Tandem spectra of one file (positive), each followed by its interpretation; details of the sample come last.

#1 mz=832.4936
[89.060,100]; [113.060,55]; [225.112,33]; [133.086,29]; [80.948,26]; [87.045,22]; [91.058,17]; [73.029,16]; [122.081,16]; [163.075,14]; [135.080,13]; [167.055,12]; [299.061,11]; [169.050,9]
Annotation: Fragments with one fitting formula: 122.081 C4H12NO3+, 89.060 C4H9O2+, 87.045 C4H7O2+, 73.029 C3H5O2+. Possible markers: 89.060 (polyethylene glycol unit). Retention 8.5 min.

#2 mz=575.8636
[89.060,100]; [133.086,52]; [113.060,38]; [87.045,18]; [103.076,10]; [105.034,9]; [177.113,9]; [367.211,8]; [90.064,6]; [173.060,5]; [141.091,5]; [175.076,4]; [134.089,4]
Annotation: Fragments with one fitting formula: 89.060 C4H9O2+, 87.045 C4H7O2+. Possible markers: 89.060 (polyethylene glycol unit). Retention 8.5 min.

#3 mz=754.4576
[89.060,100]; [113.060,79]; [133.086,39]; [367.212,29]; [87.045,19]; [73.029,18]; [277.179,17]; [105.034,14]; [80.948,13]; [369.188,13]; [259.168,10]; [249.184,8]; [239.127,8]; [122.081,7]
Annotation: Fragments with one fitting formula: 122.081 C4H12NO3+, 89.060 C4H9O2+, 87.045 C4H7O2+, 73.029 C3H5O2+. Possible markers: 89.060 (polyethylene glycol unit). Ranked ion formulas (unconfirmed): C36H68NO15+ (92% of fragment height). Retention 8.5 min.

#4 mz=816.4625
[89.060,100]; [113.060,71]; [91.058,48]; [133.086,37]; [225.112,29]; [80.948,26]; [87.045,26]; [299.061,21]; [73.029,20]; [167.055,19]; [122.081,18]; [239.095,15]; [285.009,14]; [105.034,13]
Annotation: Fragments with one fitting formula: 122.081 C4H12NO3+, 89.060 C4H9O2+, 87.045 C4H7O2+, 73.029 C3H5O2+. Possible markers: 89.060 (polyethylene glycol unit). Retention 8.5 min.

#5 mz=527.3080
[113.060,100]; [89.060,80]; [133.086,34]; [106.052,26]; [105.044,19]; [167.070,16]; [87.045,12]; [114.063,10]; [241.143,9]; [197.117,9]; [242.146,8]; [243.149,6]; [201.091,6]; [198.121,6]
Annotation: Fragments with one fitting formula: 89.060 C4H9O2+, 87.045 C4H7O2+. Possible markers: 89.060 (polyethylene glycol unit). Retention 8.5 min.

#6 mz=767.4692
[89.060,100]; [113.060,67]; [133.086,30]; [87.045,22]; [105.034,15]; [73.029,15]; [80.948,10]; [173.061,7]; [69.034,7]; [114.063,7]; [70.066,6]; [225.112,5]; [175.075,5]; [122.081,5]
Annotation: Fragments with one fitting formula: 89.060 C4H9O2+, 87.045 C4H7O2+, 73.029 C3H5O2+, 70.066 C4H8N+. Possible markers: 89.060 (polyethylene glycol unit). Retention 8.6 min.

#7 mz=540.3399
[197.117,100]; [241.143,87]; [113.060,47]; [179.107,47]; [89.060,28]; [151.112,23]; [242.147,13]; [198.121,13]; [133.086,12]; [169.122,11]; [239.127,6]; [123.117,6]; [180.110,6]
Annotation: Ion formula probably C25H50NO11+. (p = 0.65). Retention 8.6 min.
Peaks: 89.060 C4H9O2+; 113.060 C6H9O2+; 123.117 C9H15+; 151.112 C10H15O+; 169.122 C10H17O2+; 179.107 C11H15O2+; 197.117 C11H17O3+; 239.127 C13H19O4+; 241.143 C13H21O4+

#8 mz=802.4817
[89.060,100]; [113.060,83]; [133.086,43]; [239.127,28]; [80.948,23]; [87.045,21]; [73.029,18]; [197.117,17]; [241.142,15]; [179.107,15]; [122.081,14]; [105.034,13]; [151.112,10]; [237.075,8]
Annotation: Fragments with one fitting formula: 122.081 C4H12NO3+, 89.060 C4H9O2+, 87.045 C4H7O2+, 73.029 C3H5O2+. Possible markers: 89.060 (polyethylene glycol unit). Retention 8.5 min.

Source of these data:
Organism: Theonella swinhoei
Mass spectrometer: Q Exactive
Study design: Extracts of whole Theonella swinhoei (yellow chemotype) sponge were compared with two Entotheonella-enriched cell fractions obtained by differential centrifugation. The aim is to link the sponge's polyketides and modified peptides to the Entotheonella symbiont.
Strain: yellow chemotype
Dataset: Theonella swinhoei (yellow chemotype) and Entotheonella enriched cell fractions
